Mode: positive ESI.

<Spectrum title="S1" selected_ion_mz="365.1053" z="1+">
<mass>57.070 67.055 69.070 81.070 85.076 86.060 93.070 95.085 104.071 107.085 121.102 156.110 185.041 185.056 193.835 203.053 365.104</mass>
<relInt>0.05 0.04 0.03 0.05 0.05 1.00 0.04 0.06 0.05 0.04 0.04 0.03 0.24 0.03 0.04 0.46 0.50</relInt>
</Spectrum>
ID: Losses from the precursor: C6H10O5 to 203.053, C6H12O6 to 185.041. By mass alone: 104.071 C4H10NO2+, 95.085 C7H11+, 86.060 C4H8NO+, 81.070 C6H9+. Retention time: 6.7 min.

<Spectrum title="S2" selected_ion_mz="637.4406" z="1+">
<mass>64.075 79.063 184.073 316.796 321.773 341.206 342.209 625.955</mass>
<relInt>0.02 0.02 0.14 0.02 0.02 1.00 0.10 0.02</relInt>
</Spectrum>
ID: Candidate ion formulas, none certain: C35H61N2O8+, score 0.20. Retention time: 6.9 min.

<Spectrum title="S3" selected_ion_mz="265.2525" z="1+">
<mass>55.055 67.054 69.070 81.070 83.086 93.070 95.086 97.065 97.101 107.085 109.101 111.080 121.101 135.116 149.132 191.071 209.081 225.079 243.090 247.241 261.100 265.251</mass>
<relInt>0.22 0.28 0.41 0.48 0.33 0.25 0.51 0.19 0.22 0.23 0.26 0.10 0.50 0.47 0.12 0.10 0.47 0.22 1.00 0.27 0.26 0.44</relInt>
<ion>"C4H7+" "C5H7+" "C5H9+" "C6H9+" "C6H11+" "C7H9+" "C7H11+" "C6H9O+" "C7H13+" "C8H11+" "C8H13+" "C7H11O+" "C9H13+" "C10H15+" "C11H17+" "" "" "" "" "C18H31+ loss of H2O" "" "C18H33O+ precursor"</ion>
</Spectrum>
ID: The ion is C18H33O+. Likely class: Fatty Acyls. Retention time: 6.9 min.

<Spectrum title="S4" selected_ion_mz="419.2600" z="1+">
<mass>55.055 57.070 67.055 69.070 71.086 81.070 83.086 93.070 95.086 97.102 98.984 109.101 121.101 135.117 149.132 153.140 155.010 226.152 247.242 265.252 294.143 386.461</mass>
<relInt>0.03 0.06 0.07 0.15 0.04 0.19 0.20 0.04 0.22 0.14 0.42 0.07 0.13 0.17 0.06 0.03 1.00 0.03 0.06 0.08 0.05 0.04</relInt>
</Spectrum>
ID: By mass alone: 149.132 C11H17+, 135.117 C10H15+, 121.101 C9H13+, 109.101 C8H13+, 97.102 C7H13+, 95.086 C7H11+, 83.086 C6H11+, 81.070 C6H9+, 69.070 C5H9+, 67.055 C5H7+. Retention time: 6.9 min.

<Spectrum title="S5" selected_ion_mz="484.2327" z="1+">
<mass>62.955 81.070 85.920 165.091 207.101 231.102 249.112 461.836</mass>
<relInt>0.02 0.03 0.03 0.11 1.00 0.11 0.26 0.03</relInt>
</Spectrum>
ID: Candidate ion formulas, none certain: C27H34NO7+, score 0.88. Assuming C27H34NO7+: peaks explained: 249.112 C14H17O4+, 231.102 C14H15O3+, 207.101 C12H15O3+, 165.091 C10H13O2+. Retention time: 7.0 min.

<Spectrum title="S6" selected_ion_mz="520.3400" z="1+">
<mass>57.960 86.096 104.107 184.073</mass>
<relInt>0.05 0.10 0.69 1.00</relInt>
<ion>"" "C5H12N+" "C5H14NO+" "C5H15NO4P+"</ion>
</Spectrum>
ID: C26H51NO7P+; most likely C26H50NO7P as [M+H]+. No structure assigned. Likely class: Glycerophospholipids. Retention time: 7.2 min.

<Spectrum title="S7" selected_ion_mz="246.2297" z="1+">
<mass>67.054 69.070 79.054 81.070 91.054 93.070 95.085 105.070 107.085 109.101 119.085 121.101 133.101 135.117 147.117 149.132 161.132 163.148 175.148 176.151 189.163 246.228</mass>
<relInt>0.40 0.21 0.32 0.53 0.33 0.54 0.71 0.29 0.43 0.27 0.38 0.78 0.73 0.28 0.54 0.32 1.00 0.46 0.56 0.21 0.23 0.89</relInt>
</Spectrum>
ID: No confident match or formula. Retention time: 7.3 min.

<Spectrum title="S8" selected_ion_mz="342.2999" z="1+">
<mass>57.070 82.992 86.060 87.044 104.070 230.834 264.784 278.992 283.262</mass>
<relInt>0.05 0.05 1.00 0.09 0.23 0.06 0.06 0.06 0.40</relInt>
<ion>"C4H9+" "" "C4H8NO+" "C4H7O2+" "C4H10NO2+" "" "" "" "C18H35O2+ loss of C2H5NO"</ion>
</Spectrum>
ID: [M+H]+ of C20H39NO3; a weak lead is GABA-C16:0, CCCCCCCCCCCCCCCC(=O)NCCCC(=O)O or something close to it. Likely class: Fatty Acyls. Retention time: 7.4 min.
Candidates for C20H39NO3 [M+H]+, with the chance of each: 0.66 GABA-C16:0, CCCCCCCCCCCCCCCC(=O)NCCCC(=O)O; 0.34 none of these

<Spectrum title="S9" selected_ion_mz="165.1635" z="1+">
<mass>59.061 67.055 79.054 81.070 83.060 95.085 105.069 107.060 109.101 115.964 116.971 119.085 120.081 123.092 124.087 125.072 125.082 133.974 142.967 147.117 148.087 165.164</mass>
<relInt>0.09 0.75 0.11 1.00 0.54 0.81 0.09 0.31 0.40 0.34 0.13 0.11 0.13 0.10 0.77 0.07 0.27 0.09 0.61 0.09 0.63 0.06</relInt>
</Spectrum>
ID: Losses from the precursor: C4H8 to 109.101. By mass alone: 109.101 C8H13+, 95.085 C7H11+, 81.070 C6H9+, 79.054 C6H7+, 67.055 C5H7+. Retention time: 7.5 min.

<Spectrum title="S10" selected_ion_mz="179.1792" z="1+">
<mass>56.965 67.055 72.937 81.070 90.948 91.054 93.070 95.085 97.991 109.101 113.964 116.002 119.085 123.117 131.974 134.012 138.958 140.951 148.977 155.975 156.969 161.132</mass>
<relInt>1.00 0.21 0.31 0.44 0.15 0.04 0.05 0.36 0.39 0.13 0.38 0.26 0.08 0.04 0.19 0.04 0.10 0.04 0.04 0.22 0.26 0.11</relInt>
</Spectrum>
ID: The ion is C13H23+. This scan alone may not settle the call. Much of the strong signal is not assigned to this ion. Retention time: 7.5 min.

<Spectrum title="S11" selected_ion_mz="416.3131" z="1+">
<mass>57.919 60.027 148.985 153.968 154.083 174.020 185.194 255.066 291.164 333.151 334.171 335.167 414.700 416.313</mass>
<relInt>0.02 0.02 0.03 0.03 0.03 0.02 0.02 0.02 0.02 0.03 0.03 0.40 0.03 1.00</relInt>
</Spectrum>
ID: The ion is C24H43NNaO3+. Another ion of the same compound would help confirm this. Retention time: 7.9 min.

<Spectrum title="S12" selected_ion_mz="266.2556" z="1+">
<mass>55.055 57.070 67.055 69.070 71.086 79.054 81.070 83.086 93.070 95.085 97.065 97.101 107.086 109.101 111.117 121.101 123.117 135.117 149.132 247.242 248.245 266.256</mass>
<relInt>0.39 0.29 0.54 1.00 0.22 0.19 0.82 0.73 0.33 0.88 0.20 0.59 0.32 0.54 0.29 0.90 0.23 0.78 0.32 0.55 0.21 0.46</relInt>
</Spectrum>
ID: Tentatively the lipid FA 18:1 (C18H34O2, [M+H-H2O]+). The selected precursor is its M+1 isotope peak. Retention time: 7.9 min.

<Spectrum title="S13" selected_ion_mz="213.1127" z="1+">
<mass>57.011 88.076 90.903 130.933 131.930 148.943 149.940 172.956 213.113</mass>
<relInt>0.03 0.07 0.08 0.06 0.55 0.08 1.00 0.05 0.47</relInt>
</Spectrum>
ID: Reads as inorganic or metal-containing ion. Retention time: 8.1 min.

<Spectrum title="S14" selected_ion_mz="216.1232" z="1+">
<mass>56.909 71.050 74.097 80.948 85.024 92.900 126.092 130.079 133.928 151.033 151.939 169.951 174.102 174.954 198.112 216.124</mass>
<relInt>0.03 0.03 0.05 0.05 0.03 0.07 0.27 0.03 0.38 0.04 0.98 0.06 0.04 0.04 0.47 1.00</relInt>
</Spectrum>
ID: Losses from the precursor: H2O to 198.112. By mass alone: 126.092 C7H12NO+. Retention time: 8.4 min.

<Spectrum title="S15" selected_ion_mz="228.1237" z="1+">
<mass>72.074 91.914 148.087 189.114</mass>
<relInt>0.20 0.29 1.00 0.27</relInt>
<ion>"" "" "C8H10N3+ loss of C4H4N2" "C10H13N4+ loss of C2HN"</ion>
</Spectrum>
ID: Tentative composition C12H14N5+. Retention time: 9.1 min.

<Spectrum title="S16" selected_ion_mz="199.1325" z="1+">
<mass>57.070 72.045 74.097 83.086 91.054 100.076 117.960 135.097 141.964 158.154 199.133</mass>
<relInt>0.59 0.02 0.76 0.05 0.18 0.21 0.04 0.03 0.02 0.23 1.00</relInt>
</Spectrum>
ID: Tentative composition C11H19O3+. The call may need more than this one scan. Retention time: 9.4 min.

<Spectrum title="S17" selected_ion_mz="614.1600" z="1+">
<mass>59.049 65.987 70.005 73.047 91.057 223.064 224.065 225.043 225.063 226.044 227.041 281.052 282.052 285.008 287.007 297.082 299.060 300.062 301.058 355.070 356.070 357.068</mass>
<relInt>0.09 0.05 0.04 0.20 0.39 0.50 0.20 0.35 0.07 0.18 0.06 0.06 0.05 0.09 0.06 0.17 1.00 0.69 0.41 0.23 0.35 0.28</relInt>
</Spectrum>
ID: Reads as siloxane background ion. Retention time: 9.5 min.

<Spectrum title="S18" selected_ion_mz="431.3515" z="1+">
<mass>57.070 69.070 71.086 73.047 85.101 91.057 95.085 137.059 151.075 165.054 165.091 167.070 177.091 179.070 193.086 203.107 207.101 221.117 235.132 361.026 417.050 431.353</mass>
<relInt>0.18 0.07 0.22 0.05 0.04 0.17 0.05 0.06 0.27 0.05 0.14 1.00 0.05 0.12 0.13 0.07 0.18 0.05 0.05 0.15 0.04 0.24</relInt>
<ion>"C4H9+" "C5H9+" "C5H11+" "" "C6H13+" "" "C7H11+" "C8H9O2+" "C9H11O2+" "C9H9O3+" "C10H13O2+" "C9H11O3+" "C11H13O2+" "C10H11O3+" "C11H13O3+" "C13H15O2+" "C12H15O3+" "C13H17O3+" "C14H19O3+" "" "" "C28H47O3+ precursor"</ion>
</Spectrum>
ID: C28H47O3+; most likely C28H46O3 as [M+H]+. No structure assigned. Retention time: 9.8 min.
Candidates for C28H46O3 [M+H]+, with the chance of each: 0.25 CC(=CCC1=C(O)C(C)=C(C)C(=O)C1=O)CCCC(C)CCCC(C)CCCC(C)C; 0.19 CC1=C(C)C2=C(CCC(C)(CCCC(C)CCCC(C)CCCC(C)C)O2)C(=O)C1=O; 0.03 2-hexadecyl-2,7,8-trimethyl-3,4-dihydrochromene-5,6-dione, CCCCCCCCCCCCCCCCC1(C)CCC2=C(O1)C(C)=C(C)C(=O)C2=O; 0.53 none of these

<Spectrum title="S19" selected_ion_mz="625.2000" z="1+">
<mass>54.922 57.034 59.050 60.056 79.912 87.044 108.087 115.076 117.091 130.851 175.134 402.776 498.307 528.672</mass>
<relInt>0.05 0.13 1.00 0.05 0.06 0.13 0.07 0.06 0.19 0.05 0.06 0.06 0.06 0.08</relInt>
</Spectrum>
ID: By mass alone: 117.091 C6H13O2+, 87.044 C4H7O2+, 59.050 C3H7O+, 57.034 C3H5O+. Retention time: 10.4 min.

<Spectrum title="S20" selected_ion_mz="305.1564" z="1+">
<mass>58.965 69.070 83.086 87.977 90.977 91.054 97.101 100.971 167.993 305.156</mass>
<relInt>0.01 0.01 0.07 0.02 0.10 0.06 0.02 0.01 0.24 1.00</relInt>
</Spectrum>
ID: The ion is C12H26NaO7+. Another ion of the same compound would help confirm this. Retention time: 11.8 min.

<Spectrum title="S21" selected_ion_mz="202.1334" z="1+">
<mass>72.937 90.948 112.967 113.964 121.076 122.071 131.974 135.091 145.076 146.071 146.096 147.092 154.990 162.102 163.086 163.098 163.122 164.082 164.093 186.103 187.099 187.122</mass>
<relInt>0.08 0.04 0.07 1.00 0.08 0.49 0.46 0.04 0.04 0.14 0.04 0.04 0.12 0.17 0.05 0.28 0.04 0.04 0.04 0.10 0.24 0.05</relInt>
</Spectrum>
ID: Tentative composition C12H16N3+. Another ion of the same compound would help confirm this. Much of the strong signal is not assigned to this ion. Retention time: 11.8 min.

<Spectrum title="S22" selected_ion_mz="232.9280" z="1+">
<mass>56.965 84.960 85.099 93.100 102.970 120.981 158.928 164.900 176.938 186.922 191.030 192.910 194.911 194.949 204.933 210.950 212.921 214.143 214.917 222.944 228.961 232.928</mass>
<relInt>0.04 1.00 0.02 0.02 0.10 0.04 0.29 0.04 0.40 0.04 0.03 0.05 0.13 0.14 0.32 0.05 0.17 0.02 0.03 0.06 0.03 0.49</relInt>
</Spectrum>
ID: Reads as inorganic or metal-containing ion. Retention time: 12.0 min.

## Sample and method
Source given for the study: C57BL/6N
Instrument: Q Exactive
Latitude and longitude as deposited: 42.06 N, 87.67 W
Material: control food
Extract: methanol-water (1:1)
Method: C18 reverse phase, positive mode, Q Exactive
Time: surgery
Project: ONR Primary - Stool
MassIVE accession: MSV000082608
